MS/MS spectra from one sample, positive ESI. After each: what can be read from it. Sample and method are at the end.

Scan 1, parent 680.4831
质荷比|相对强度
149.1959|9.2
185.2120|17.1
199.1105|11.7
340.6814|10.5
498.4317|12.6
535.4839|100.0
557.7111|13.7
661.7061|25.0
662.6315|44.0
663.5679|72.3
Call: Ion formula probably C42H67NO4P+. This ion alone may not settle the call. Elutes at 1285 s.

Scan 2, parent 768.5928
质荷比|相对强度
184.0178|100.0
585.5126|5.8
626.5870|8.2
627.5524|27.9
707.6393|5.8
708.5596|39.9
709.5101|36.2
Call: Ion formula probably C44H83NO7P+. A better scan would help confirm this. Some main peaks are unassigned, so the spectrum may be mixed. Elutes at 1207 s.

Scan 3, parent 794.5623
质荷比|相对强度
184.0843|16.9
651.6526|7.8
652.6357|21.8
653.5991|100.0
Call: Ion formula probably C45H79NO8P+. What was isolated is the M+2 isotope of that ion. Elutes at 1248 s.

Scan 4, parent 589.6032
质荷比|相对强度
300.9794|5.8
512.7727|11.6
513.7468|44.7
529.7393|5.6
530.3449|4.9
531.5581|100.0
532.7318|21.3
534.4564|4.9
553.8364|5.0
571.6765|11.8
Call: Reads as inorganic or metal-containing ion. Confidence 0.65. Elutes at 1190 s.

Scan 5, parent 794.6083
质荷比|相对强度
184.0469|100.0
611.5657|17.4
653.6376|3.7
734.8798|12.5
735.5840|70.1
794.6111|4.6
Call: Ion formula probably C46H85NO7P+. A better scan would help confirm this. Elutes at 1212 s.

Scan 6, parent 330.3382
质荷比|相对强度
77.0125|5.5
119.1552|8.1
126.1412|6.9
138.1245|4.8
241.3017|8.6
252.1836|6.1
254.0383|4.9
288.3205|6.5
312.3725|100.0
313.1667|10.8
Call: Ion formula probably C20H44NO2+. Some main peaks are unassigned, so the spectrum may be mixed. Elutes at 1215 s.

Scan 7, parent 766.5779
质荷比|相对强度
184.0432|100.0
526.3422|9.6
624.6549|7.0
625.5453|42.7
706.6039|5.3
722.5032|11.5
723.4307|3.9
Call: Ion formula probably C44H81NO7P+. Elutes at 1187 s.

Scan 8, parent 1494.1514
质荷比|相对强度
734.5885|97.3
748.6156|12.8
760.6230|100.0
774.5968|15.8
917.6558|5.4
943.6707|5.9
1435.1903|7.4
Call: Ion formula probably C80H164N2NaO16P2+. This ion alone may not settle the call. Some main peaks are unassigned, so the spectrum may be mixed. Elutes at 1229 s.

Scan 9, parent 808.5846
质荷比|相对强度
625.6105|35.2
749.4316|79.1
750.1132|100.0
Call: Composition C44H84NNaO8P+; not identified further. A better scan would help confirm this. Some main peaks are unassigned, so the spectrum may be mixed. Elutes at 1245 s.

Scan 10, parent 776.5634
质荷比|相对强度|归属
184.0491|39.5|
185.0391|8.0|
266.3217|6.4|
364.3128|100.0|
413.3104|56.8|C30H39N+•
418.3436|3.8|
577.6046|3.5|
718.6056|17.4|
758.5839|18.8|
Call: Probably PE 40:5, C45H80NO8P, as [M+H-H2O]+. A better scan would help confirm this. Confidence 0.71. Elutes at 1261 s.

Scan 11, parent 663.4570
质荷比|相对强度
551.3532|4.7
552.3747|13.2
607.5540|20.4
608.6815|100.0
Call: Composition C42H64O4P+; not identified further. A better scan would help confirm this. Some main peaks are unassigned, so the spectrum may be mixed. Elutes at 1281 s.

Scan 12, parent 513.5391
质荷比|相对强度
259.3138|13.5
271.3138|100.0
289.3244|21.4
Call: Reads as inorganic or metal-containing ion. A better scan would help confirm this. Confidence 0.78. Elutes at 1189 s.

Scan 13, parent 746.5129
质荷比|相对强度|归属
120.9667|46.0|
145.9985|12.3|C2H6NNaO3P+
164.0092|74.4|C2H8NNaO4P+
184.0743|100.0|
279.2697|25.6|C19H35O+
463.2242|33.3|C23H37NaO6P+
583.5113|13.8|C39H67O3+ (loss of C2H7NNaO4P)
605.4935|66.1|C39H66NaO3+ (loss of C2H8NO4P)
703.4709|93.2|C39H69NaO7P+ (loss of C2H5N)
746.5114|10.7|C41H74NNaO7P+ precursor
Call: Ion formula probably C41H74NNaO7P+. Likely class: Glycerophospholipids. A better scan would help confirm this. Confidence 0.71. Elutes at 1218 s.

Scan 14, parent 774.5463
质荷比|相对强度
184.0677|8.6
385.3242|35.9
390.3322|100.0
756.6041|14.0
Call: Ion formula probably C45H77NO7P+. A better scan would help confirm this. Elutes at 1199 s.

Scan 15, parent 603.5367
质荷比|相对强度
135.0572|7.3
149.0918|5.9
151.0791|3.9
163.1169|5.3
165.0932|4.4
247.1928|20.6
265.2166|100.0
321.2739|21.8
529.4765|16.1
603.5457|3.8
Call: Ion formula probably C39H71O4+. Elutes at 1266 s.

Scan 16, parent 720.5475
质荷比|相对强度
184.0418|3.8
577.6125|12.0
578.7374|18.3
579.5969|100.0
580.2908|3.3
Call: Ion formula probably C39H77NO8P+. What was isolated is the M+2 isotope of that ion. Confidence 0.75. Elutes at 1268 s.

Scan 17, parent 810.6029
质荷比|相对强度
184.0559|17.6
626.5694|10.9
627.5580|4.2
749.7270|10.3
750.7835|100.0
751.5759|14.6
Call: Ion formula probably C46H85NO8P+. A better scan would help confirm this. Some main peaks are unassigned, so the spectrum may be mixed. Elutes at 1249 s.

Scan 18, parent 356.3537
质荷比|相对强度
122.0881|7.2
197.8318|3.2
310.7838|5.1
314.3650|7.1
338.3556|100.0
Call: Composition C22H46NO2+; not identified further. Some main peaks are unassigned, so the spectrum may be mixed. Elutes at 1284 s.

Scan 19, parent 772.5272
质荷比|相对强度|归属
95.0860|5.2|C7H11+
120.9668|31.2|
145.9986|5.8|C2H6NNaO3P+
164.0093|33.9|C2H8NNaO4P+
184.0743|100.0|
279.2699|10.6|C19H35O+
489.2401|12.2|C25H39NaO6P+
609.5275|5.4|C41H69O3+ (loss of C2H7NNaO4P)
631.5095|23.1|
729.4869|20.3|C41H71NaO7P+ (loss of C2H5N)
Call: Ion formula probably C43H76NNaO7P+. Likely class: Glycerophospholipids. Confidence 0.76. Elutes at 1227 s.

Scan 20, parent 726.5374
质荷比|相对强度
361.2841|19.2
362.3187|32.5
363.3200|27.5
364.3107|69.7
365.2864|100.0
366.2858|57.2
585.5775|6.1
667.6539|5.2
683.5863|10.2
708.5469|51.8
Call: Ion formula probably C41H75NO7P+. What was isolated is the M+2 isotope of that ion. Elutes at 1219 s.

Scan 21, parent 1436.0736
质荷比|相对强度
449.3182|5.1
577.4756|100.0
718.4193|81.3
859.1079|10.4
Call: Ion formula probably C78H153N2O16P2+. This ion alone may not settle the call. Some main peaks are unassigned, so the spectrum may be mixed. Elutes at 1261 s.

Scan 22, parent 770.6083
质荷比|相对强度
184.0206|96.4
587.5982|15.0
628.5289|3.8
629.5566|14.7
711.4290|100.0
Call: Ion formula probably C44H85NO7P+. Some main peaks are unassigned, so the spectrum may be mixed. Elutes at 1256 s.

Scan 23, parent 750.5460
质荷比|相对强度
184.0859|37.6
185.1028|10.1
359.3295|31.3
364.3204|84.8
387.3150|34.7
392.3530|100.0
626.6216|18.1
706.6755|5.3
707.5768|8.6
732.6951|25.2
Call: Composition C43H77NO7P+; not identified further. A better scan would help confirm this. Elutes at 1266 s.

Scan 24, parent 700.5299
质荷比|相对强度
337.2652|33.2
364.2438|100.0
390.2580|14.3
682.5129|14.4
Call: Composition C39H75NO7P+; not identified further. A better scan would help confirm this. Elutes at 1240 s.

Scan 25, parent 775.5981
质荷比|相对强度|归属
146.9825|100.0|
474.2993|4.8|C24H45NO6P+
570.5502|42.7|C35H72NO4+
592.5323|67.1|C37H70NO4+ (loss of C5H14NO4P)
716.5253|27.9|C39H75NO8P+ (loss of C3H9N)
775.5994|13.1|C42H84N2O8P+ precursor
Call: Composition C42H84N2O8P+; not identified further. Likely class: Glycerophospholipids. A better scan would help confirm this. Confidence 0.90. Elutes at 1175 s.

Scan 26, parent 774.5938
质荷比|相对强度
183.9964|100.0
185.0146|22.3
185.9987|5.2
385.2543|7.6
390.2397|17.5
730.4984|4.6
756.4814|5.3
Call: Ion formula probably C46H80NO8+. A better scan would help confirm this. Some main peaks are unassigned, so the spectrum may be mixed. Elutes at 1191 s.

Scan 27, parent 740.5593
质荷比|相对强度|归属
146.9826|56.0|C2H5NaO4P+
535.5115|52.7|C35H67O3+
557.4935|21.9|C35H66NaO3+ (loss of C5H14NO4P)
681.4869|100.0|C37H71NaO7P+ (loss of C3H9N)
740.5603|14.0|C40H80NNaO7P+ precursor
Call: Tentatively the lipid PC O-32:1 (C40H80NO7P, [M+Na]+). Confidence 0.55. Elutes at 1199 s.

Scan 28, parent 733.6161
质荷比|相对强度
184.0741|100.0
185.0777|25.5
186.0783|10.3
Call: Ion formula probably C41H84N2O6P+. What was isolated is the M+2 isotope of that ion. Confidence 0.82. Elutes at 1233 s.

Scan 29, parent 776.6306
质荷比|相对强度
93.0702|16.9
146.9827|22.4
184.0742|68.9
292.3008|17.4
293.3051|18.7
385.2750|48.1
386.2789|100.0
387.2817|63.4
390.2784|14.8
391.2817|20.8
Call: Small ions: 93.0702 C7H9+. Elutes at 1205 s.

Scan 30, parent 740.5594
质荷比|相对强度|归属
95.0860|6.4|C7H11+
146.9826|100.0|C2H5NaO4P+
164.0092|8.6|C2H8NNaO4P+
279.2698|32.5|C19H35O+
535.5114|26.1|C35H67O3+
557.4933|13.7|C35H66NaO3+ (loss of C5H14NO4P)
577.5226|6.0|C37H69O4+ (loss of C3H11NNaO3P)
599.5044|7.4|
681.4868|88.6|C37H71NaO7P+ (loss of C3H9N)
740.5603|15.1|C40H80NNaO7P+ precursor
Call: Likely formula C40H80NO7P ([M+Na]+, ion C40H80NNaO7P+). Likely class: Glycerophospholipids. Confidence 0.88. Elutes at 1283 s.

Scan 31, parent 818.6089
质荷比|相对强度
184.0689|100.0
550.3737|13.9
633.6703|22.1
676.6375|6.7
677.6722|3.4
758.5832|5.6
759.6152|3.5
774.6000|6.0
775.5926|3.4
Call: Ion formula probably C48H85NO7P+. Elutes at 1273 s.

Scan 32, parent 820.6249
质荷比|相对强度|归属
184.0438|100.0|
580.4046|9.5|
635.6754|4.7|
679.6149|34.0|
760.6032|15.0|C46H83NO5P+ (loss of C2H4O2)
761.5851|5.5|
Call: Ion formula probably C48H87NO7P+. Confidence 0.65. Elutes at 1286 s.

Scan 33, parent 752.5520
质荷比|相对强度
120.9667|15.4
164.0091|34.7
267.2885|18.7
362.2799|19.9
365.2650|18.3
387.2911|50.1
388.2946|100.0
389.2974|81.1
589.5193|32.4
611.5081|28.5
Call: Ion formula probably C43H77NO7P+. What was isolated is the M+2 isotope of that ion. Elutes at 1225 s.

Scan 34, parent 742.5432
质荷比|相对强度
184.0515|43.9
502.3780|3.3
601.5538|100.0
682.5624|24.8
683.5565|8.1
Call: Ion formula probably C41H77NO8P+. A better scan would help confirm this. Elutes at 1207 s.

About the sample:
Species: Homo sapiens
MS platform: LTQ Orbitrap Velos
Study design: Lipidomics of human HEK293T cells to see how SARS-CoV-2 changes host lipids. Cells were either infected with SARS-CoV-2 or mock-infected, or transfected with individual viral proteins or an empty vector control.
Treatment: viral protein NSP7 plasmid
Material: cells
Strain: HEK293T
Time: 48 h
Title: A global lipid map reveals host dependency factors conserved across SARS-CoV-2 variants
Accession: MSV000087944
